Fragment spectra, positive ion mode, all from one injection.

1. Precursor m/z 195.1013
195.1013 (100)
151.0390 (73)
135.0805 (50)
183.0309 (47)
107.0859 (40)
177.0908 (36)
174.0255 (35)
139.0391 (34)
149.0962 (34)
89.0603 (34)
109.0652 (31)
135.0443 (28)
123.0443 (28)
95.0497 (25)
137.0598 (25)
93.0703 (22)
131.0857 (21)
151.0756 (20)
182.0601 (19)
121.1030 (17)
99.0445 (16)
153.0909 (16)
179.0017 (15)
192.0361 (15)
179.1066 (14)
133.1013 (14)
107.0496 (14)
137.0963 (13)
Ion C11H15O3+, likely [M+H]+ of C11H14O3; structure open. Estimated probability 0.87. RT 1.4 min.
Peak assignments: 93.0703: C7H9+ (C4H6O3 lost); 95.0497: C6H7O+ (C5H8O2 lost); 99.0445: C5H7O2+ (C6H8O lost); 107.0496: C7H7O+ (C4H8O2 lost); 107.0859: C8H11+ (C3H4O3 lost); 109.0652: C7H9O+ (C4H6O2 lost); 123.0443: C7H7O2+ (C4H8O lost); 131.0857: C10H11+ (CH2O2 + H2O lost); 133.1013: C10H13+ (CH2O3 lost); 135.0443: C8H7O2+ (C3H8O lost); 137.0598: C8H9O2+ (C3H6O lost); 137.0963: C9H13O+ (C2H2O2 lost); 139.0391: C7H7O3+ (C4H8 lost); 149.0962: C10H13O+ (CH2O2 lost); 151.0390: C8H7O3+ (C3H8 lost); 151.0756: C9H11O2+ (C2H4O lost); 153.0909: C9H13O2+ (C2H2O lost); 177.0908: C11H13O2+ (H2O lost); 195.1013: precursor

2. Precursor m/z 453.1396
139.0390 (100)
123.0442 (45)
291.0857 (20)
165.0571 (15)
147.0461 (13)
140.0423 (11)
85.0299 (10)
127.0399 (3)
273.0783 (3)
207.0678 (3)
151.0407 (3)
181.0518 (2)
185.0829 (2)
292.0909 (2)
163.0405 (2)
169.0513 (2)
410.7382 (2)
Tentatively Catechin 7-O-glucopyranoside, OCC1OC(Oc2cc(O)c3c(c2)OC(c2ccc(O)c(O)c2)C(O)C3)C(O)C(O)C1O or a related isomer (C21H24O11, [M+H]+). Likely class: Flavonoids. Estimated probability 0.50. RT 1.5 min.
Ranked candidates for C21H24O11 [M+H]+: Catechin 7-O-glucopyranoside, OCC1OC(Oc2cc(O)c3c(c2)OC(c2ccc(O)c(O)c2)C(O)C3)C(O)C(O)C1O (0.50); Catechin-5-O-glucoside, OCC1OC(Oc2cc(O)cc3c2CC(O)C(c2ccc(O)c(O)c2)O3)C(O)C(O)C1O (0.17); Catechin 4'-O-glucopyranoside, OCC1OC(Oc2ccc(C3Oc4cc(O)cc(O)c4CC3O)cc2O)C(O)C(O)C1O (0.07); Catechin 3'-glucoside, OCC1OC(Oc2cc(C3Oc4cc(O)cc(O)c4CC3O)ccc2O)C(O)C(O)C1O (0.05); none of these (0.21)
Peak assignments: 123.0442: C7H7O2+; 139.0390: C7H7O3+; 291.0857: C15H15O6+ (C6H10O5 lost)

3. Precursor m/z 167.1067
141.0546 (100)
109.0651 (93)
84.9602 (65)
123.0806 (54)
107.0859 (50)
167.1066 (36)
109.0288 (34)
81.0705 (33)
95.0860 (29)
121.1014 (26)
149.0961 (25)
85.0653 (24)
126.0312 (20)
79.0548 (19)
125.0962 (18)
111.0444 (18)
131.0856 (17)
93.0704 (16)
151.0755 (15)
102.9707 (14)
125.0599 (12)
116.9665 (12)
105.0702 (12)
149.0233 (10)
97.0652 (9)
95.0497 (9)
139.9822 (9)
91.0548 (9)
Ion C10H15O2+, likely [M+H]+ of C10H14O2; structure open. Estimated probability 0.86. RT 1.5 min.
Peak assignments: 79.0548: C6H7+ (C4H8O2 lost); 81.0705: C6H9+ (C4H6O2 lost); 85.0653: C5H9O+ (C5H6O lost); 91.0548: C7H7+ (C3H8O2 lost); 93.0704: C7H9+ (C3H6O2 lost); 95.0497: C6H7O+ (C4H8O lost); 95.0860: C7H11+ (C3H4O2 lost); 97.0652: C6H9O+ (C4H6O lost); 105.0702: C8H9+ (C2H6O2 lost); 107.0859: C8H11+ (C2H4O2 lost); 109.0288: C6H5O2+ (C4H10 lost); 109.0651: C7H9O+ (C3H6O lost); 111.0444: C6H7O2+ (C4H8 lost); 121.1014: C9H13+ (CH2O2 lost); 125.0599: C7H9O2+ (C3H6 lost); 131.0856: C10H11+ (2 H2O lost); 149.0961: C10H13O+ (H2O lost); 151.0755: C9H11O2+ (CH4 lost); 167.1066: precursor

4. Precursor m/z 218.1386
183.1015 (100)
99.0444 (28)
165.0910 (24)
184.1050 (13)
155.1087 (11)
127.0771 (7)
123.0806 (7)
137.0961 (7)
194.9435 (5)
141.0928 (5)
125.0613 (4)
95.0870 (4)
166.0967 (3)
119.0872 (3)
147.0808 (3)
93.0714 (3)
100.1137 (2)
Ion C10H20NO4+, likely [M+NH4]+ of C10H16O4; structure open. A better scan would help confirm this. Estimated probability 0.92. RT 1.5 min.
Ranked candidates for C10H16O4 [M+NH4]+: 6,9-dioxo-decanoic acid, CC(=O)CCC(=O)CCCCC(=O)O (0.21); none of these (0.79)
Peak assignments: 99.0444: C5H7O2+ (C5H13NO2 lost); 137.0961: C9H13O+ (CH7NO3 lost); 165.0910: C10H13O2+ (2 H2O + NH3 lost); 183.1015: C10H15O3+ (H2O + NH3 lost)

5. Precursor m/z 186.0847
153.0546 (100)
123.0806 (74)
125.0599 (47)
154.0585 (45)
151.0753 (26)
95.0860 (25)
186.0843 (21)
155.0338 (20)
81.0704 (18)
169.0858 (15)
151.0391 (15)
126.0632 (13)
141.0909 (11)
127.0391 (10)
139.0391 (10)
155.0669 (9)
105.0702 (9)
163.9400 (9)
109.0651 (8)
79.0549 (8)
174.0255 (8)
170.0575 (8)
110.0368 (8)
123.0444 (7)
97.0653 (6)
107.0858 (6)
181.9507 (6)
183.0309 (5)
Tentatively 3,4,5-Trimethoxyphenol, COc1cc(O)cc(OC)c1OC or a related isomer (C9H12O4, [M+H]+). The selected precursor is its M+1 isotope peak. Estimated probability 0.62. RT 1.6 min.

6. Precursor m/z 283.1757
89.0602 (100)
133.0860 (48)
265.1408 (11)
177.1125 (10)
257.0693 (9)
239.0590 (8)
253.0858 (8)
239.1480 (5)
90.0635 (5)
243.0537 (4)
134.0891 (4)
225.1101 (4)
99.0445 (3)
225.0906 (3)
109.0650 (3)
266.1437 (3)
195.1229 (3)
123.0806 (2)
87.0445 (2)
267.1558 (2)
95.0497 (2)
[M+H]+ of C12H26O7, probably Hexaethylene glycol, OCCOCCOCCOCCOCCOCCO. Likely class: Organooxygen compounds. Estimated probability 0.86. RT 1.6 min.
Ranked candidates for C12H26O7 [M+H]+: Hexaethylene glycol, OCCOCCOCCOCCOCCOCCO (0.86); none of these (0.14)
Peak assignments: 89.0602: C4H9O2+ (*CCOCCO); 133.0860: C6H13O3+ (*CCOCCOCCO); 177.1125: C8H17O4+ (*CCOCCOCCOCCO)

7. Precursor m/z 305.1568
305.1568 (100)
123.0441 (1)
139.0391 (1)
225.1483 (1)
Tentatively Hexaethylene glycol, OCCOCCOCCOCCOCCOCCO (C12H26O7, [M+Na]+). A better scan would help confirm this. Estimated probability 0.69. RT 1.6 min.
Ranked candidates for C12H26O7 [M+Na]+: Hexaethylene glycol, OCCOCCOCCOCCOCCOCCO (0.69); none of these (0.31)
Peak assignments: 123.0441: C7H7O2+ (C5H19NaO5 lost); 139.0391: C7H7O3+ (C5H19NaO4 lost); 305.1568: precursor

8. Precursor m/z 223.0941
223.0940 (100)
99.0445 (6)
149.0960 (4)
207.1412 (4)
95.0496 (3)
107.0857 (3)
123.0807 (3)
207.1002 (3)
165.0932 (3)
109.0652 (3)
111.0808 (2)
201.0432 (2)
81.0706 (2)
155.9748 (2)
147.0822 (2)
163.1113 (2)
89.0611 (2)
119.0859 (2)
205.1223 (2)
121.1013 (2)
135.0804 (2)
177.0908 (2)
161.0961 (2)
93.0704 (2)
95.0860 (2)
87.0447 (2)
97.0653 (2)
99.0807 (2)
Ion C10H16NaO4+, likely [M+Na]+ of C10H16O4; structure open. RT 1.6 min.

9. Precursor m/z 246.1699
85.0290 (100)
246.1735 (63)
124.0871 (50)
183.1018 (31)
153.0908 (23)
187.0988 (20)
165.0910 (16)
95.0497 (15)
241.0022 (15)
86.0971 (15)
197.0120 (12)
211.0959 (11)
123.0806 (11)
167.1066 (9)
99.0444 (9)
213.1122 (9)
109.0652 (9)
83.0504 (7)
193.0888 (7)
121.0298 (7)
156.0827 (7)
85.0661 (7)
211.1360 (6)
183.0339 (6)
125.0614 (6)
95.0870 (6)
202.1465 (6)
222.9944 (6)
By mass alone: 124.0871 C6H10N3+, 99.0444 C5H7O2+, 86.0971 C5H12N+, 85.0290 C4H5O2+. No formula scored well. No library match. RT 1.6 min.

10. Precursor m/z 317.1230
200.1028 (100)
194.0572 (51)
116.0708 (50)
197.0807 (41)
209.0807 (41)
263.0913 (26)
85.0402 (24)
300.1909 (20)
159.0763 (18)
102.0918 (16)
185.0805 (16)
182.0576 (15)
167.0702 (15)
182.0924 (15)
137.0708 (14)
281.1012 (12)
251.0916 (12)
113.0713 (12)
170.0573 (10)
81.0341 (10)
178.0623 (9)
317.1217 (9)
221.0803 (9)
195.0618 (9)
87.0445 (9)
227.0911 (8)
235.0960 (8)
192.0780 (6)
Ion C14H21O8+, likely [M+H]+ of C14H20O8; structure open. RT 1.6 min.

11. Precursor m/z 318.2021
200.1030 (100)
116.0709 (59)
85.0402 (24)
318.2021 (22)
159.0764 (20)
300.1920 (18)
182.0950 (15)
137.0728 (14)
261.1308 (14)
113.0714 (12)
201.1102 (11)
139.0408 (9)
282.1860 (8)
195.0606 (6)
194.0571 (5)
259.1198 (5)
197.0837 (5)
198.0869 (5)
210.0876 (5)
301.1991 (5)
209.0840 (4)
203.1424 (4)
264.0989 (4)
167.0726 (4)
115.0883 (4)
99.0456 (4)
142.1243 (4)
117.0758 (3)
Ion formula probably C14H28N3O5+. Estimated probability 0.61. RT 1.6 min.
Peak assignments: 85.0402: C3H5N2O+; 113.0714: C5H9N2O+; 116.0709: C5H10NO2+; 159.0764: C6H11N2O3+ (C8H17NO2 lost); 182.0950: C10H14O3+•; 200.1030: C8H14N3O3+ (C6H14O2 lost); 300.1920: C14H26N3O4+ (H2O lost); 318.2021: precursor

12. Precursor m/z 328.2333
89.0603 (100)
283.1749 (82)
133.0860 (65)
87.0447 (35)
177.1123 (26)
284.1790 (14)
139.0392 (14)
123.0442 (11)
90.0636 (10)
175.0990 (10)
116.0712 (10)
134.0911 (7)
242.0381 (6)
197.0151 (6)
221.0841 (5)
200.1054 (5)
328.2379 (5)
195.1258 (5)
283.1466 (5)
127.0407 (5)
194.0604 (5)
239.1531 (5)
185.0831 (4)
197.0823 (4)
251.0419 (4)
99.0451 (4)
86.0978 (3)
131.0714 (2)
Ion C14H34NO7+, likely [M+NH4]+ of C14H30O7; structure open. Likely class: Organooxygen compounds. Estimated probability 0.75. RT 1.7 min.
Ranked candidates for C14H30O7 [M+NH4]+: CCOCCOCCOCCOCCOCCOCCO (0.30); 2-[2-[2-[2-(2,2-diethoxyethoxy)ethoxy]ethoxy]ethoxy]ethanol, CCOC(COCCOCCOCCOCCO)OCC (0.03); none of these (0.67)
Peak assignments: 87.0447: C4H7O2+; 89.0603: C4H9O2+; 123.0442: C7H7O2+; 133.0860: C6H13O3+ (C8H21NO4 lost); 139.0392: C7H7O3+ (C7H27NO4 lost); 177.1123: C8H17O4+ (C6H17NO3 lost); 283.1749: C12H27O7+ (C2H7N lost)

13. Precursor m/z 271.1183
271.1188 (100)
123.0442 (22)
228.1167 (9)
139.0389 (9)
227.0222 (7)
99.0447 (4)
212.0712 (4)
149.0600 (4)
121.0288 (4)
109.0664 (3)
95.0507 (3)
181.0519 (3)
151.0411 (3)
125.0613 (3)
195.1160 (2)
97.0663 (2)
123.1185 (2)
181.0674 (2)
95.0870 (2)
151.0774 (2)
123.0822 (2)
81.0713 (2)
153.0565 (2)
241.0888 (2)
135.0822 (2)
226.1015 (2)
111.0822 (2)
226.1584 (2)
Losses from the precursor: C6H10O4 to 125.0613, C6H10O5 to 109.0664, C6H8O6 to 95.0870. By mass alone: 123.0442 C7H7O2+, 99.0447 C5H7O2+. No formula scored well. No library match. RT 1.7 min.

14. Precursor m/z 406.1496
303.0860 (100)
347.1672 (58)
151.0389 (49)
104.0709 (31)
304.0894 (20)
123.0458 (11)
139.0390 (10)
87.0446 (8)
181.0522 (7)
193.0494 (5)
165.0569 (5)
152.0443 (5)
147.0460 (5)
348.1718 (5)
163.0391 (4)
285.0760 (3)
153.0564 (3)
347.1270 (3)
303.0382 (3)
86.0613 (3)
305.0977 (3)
Ion C20H24NO8+, likely [M+H]+ of C20H23NO8; structure open. Estimated probability 0.75. RT 1.7 min.
Ranked candidates for C20H23NO8 [M+H]+: O=C(O)CCCNCc1c(O)cc(O)c2c1OC(c1ccc(O)c(O)c1)C(O)C2 (in silico) (0.14); none of these (0.86)
Peak assignments: 87.0446: C4H7O2+; 104.0709: C4H10NO2+; 139.0390: C7H7O3+; 151.0389: C8H7O3+; 193.0494: C10H9O4+; 303.0860: C16H15O6+ (C4H9NO2 lost)

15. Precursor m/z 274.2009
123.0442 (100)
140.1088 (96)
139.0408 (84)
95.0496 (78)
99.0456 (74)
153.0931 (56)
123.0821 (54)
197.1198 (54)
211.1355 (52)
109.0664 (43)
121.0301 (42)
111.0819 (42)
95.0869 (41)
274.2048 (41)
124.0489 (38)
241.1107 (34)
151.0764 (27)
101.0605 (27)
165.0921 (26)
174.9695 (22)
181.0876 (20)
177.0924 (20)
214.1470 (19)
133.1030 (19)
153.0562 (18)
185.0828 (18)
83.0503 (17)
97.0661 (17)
Ion formula probably C14H28NO4+. A better scan would help confirm this. Some main peaks are unassigned, so the spectrum may be mixed. RT 1.7 min.

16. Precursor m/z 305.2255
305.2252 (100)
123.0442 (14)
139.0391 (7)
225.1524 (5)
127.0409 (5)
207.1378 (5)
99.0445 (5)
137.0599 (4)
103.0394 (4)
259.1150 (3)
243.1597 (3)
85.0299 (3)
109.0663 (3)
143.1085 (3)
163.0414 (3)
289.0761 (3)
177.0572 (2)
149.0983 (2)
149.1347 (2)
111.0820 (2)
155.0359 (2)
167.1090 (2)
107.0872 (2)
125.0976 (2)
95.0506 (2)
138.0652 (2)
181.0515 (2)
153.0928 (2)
By mass alone: 103.0394 C4H7O3+, 99.0445 C5H7O2+. No formula scored well. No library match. RT 1.7 min.

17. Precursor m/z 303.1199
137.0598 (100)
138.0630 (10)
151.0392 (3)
Ranked ion formulas (unconfirmed): C15H20NaO5+ (79% of fragment height). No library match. RT 1.7 min.

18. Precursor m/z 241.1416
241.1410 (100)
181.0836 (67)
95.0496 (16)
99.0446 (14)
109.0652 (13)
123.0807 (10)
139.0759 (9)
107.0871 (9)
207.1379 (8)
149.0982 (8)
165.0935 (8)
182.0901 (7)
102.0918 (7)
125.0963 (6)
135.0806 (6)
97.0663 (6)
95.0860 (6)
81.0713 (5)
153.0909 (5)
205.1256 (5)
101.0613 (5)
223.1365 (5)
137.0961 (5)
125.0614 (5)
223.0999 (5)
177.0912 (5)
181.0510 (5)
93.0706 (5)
Ion formula probably C11H22NaO4+. Estimated probability 0.59. RT 1.8 min.
Peak assignments: 93.0706: C7H9+ (C4H13NaO4 lost); 95.0496: C6H7O+ (C5H15NaO3 lost); 95.0860: C7H11+ (C4H11NaO4 lost); 99.0446: C5H7O2+ (C6H15NaO2 lost); 109.0652: C7H9O+ (C4H13NaO3 lost); 137.0961: C9H13O+ (C2H9NaO3 lost); 139.0759: C8H11O2+ (C3H11NaO2 lost); 153.0909: C9H13O2+ (C2H9NaO2 lost); 181.0836: C8H14NaO3+ (C3H8O lost); 241.1410: precursor

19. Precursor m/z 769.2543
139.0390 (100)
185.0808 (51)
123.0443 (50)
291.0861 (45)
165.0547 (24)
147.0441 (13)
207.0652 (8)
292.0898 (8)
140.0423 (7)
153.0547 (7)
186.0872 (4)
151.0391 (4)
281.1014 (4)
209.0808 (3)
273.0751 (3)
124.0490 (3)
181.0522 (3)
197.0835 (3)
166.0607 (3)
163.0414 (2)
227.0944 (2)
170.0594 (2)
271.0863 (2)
Ion formula probably C35H45O19+. Estimated probability 0.67. RT 1.8 min.
Peak assignments: 123.0443: C7H7O2+; 139.0390: C7H7O3+; 147.0441: C9H7O2+; 153.0547: C8H9O3+; 165.0547: C9H9O3+; 185.0808: C9H13O4+; 207.0652: C11H11O4+; 291.0861: C15H15O6+

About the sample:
Listed for the study as a whole: Homo sapiens, environmental samples
Instrument: Orbitrap (Q-Exactive)
Study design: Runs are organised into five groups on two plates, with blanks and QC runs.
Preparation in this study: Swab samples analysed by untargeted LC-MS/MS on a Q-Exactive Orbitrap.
Material: swab
